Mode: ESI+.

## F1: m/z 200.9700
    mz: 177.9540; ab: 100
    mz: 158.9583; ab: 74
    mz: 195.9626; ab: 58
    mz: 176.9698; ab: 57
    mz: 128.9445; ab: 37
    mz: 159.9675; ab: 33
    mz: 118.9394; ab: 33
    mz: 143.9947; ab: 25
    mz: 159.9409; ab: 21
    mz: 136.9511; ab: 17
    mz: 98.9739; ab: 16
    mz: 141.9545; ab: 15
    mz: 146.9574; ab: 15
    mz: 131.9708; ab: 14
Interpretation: Reads as inorganic or metal-containing ion. Eluted at 14.8 min.

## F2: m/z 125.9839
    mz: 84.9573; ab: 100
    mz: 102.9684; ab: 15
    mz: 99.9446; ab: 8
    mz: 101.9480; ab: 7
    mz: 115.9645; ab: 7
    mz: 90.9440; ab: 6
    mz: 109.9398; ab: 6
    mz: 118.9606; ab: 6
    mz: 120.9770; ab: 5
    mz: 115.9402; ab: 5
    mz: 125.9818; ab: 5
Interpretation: Reads as inorganic or metal-containing ion. This scan alone may not settle the call. Eluted at 14.8 min.

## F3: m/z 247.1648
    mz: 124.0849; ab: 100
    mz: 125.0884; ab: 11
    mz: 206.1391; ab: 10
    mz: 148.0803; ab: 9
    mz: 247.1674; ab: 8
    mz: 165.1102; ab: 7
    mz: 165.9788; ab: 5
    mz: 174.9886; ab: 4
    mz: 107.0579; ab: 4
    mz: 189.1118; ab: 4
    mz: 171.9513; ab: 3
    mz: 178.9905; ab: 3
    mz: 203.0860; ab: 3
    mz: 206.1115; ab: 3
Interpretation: The ion is C12H19N6+. This scan alone may not settle the call. Much of the strong signal is not assigned to this ion. Eluted at 14.6 min.

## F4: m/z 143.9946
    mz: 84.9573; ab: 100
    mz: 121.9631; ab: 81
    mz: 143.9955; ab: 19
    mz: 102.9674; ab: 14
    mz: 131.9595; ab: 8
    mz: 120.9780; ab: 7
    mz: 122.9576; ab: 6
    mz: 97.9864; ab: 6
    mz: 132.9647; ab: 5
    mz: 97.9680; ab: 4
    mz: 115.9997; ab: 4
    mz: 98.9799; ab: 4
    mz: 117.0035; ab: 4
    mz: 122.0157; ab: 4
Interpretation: Reads as inorganic or metal-containing ion. Eluted at 14.8 min.

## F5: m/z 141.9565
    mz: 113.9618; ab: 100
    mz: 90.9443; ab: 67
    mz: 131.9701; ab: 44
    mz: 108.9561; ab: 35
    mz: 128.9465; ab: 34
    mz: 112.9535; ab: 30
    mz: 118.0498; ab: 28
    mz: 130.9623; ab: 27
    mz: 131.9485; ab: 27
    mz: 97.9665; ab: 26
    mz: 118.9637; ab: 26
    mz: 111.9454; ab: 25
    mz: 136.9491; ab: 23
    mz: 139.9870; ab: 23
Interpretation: Reads as inorganic or metal-containing ion. This scan alone may not settle the call. Eluted at 14.7 min.

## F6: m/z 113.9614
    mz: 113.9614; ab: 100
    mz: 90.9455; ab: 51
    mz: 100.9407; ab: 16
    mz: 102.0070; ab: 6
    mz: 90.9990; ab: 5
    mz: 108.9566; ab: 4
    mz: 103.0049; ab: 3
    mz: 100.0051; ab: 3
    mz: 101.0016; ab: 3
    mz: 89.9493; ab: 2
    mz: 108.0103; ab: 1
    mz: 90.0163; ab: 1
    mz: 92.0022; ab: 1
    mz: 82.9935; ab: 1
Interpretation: Reads as inorganic or metal-containing ion. Eluted at 14.8 min.

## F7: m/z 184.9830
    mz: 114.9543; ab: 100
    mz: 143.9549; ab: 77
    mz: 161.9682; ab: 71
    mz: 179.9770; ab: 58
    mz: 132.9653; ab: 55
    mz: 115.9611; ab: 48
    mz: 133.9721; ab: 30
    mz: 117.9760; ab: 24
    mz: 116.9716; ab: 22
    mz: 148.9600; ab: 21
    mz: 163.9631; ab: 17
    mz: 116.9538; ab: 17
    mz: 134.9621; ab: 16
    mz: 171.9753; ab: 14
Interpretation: Reads as inorganic or metal-containing ion. Eluted at 14.7 min.

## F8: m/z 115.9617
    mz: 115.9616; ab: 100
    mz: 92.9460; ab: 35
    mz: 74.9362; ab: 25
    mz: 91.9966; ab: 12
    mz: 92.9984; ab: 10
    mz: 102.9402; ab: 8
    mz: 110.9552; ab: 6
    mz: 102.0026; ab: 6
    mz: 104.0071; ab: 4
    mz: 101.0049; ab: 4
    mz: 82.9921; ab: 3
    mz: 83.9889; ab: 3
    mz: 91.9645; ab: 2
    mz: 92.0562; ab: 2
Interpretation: Reads as inorganic or metal-containing ion. This scan alone may not settle the call. Eluted at 14.7 min.

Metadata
Organism or sample type: Citrus sinensis
Instrument: maXis 4G
Extract: ethanol
Strain: Valencia orange
Material: leaf
Data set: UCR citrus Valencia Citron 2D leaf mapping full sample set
